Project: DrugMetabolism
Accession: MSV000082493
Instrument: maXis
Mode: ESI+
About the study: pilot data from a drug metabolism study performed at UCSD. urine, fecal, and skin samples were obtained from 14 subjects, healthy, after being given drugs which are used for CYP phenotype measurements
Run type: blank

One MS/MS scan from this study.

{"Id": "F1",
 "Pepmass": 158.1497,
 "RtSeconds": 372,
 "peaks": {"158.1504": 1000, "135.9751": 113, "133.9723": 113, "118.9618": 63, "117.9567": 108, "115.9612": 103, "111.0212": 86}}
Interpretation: Reads as inorganic or metal-containing ion. A better scan would help confirm this. Estimated probability 0.77.
